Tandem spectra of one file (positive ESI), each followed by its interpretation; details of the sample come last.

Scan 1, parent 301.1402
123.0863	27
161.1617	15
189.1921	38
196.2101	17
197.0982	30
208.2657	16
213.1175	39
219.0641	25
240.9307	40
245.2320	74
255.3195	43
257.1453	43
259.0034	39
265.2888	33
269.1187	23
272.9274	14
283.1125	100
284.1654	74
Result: The ion is C16H22NaO4+. This ion alone may not settle the call. Much of the strong signal is not assigned to this ion. Eluted at 29.1 min.

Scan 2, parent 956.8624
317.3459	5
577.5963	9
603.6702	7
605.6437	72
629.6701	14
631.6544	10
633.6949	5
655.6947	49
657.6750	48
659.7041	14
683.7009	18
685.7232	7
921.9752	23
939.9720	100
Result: Ion formula probably C61H114NO6+. A better scan would help confirm this. Eluted at 29.0 min.

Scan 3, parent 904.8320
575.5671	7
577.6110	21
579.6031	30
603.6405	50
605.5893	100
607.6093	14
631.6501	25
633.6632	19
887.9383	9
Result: The ion is C57H110NO6+. A better scan would help confirm this. Eluted at 29.0 min.

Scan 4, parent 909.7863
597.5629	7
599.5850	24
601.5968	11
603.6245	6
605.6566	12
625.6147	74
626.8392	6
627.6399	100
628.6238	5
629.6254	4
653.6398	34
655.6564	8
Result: The ion is C57H106NaO6+. A better scan would help confirm this. Eluted at 28.9 min.

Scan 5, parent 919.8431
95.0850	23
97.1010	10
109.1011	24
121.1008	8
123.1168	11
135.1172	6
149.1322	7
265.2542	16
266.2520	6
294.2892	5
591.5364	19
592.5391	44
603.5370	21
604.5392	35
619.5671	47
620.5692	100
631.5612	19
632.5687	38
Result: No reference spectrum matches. No formula scored well. Small ions: 149.1322 C11H17+, 135.1172 C10H15+, 123.1168 C9H15+, 121.1008 C9H13+, 109.1011 C8H13+, 97.1010 C7H13+, 95.0850 C7H11+. Eluted at 28.9 min.

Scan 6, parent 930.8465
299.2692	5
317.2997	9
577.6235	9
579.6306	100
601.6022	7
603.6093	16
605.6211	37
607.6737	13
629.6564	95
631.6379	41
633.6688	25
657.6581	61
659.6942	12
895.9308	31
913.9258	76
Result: The ion is C59H112NO6+. Eluted at 29.1 min.

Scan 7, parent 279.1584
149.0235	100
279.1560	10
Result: Likely formula C16H22O4 ([M+H]+, ion C16H23O4+). Class: Benzene and substituted derivatives. A better scan would help confirm this. (p = 0.90). Eluted at 29.0 min.
Chance of each structure for C16H22O4 [M+H]+: Dibutyl phthalate, CCCCOC(=O)c1ccccc1C(=O)OCCCC, p=42%; Diisobutyl phthalate, CC(C)COC(=O)c1ccccc1C(=O)OCC(C)C, p=6%; Octyl hydrogen phthalate, CCCCCCCCOC(=O)c1ccccc1C(=O)O, p=5%; something else, p=47%
Annotated peaks: 149.0235 C8H5O3+; 279.1560 C16H23O4+ precursor

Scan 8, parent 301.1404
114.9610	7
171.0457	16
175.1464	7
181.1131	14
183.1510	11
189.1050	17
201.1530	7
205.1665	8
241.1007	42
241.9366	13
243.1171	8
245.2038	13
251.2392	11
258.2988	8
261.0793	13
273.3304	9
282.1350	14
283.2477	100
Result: The ion is C16H22NaO4+. This ion alone may not settle the call. Much of the strong signal is not assigned to this ion. Eluted at 29.0 min.

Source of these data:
Sample origin: Homo sapiens
MS platform: LTQ Orbitrap Velos
Study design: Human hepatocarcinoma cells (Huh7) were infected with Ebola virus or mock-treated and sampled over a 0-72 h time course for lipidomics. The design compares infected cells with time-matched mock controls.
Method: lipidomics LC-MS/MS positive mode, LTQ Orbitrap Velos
Material: hepatocarcinoma cell line cells
Extract: chloroform/methanol lipid phase (MPLEx)
Treatment: Ebola virus infection
Time: 0 h
Dataset: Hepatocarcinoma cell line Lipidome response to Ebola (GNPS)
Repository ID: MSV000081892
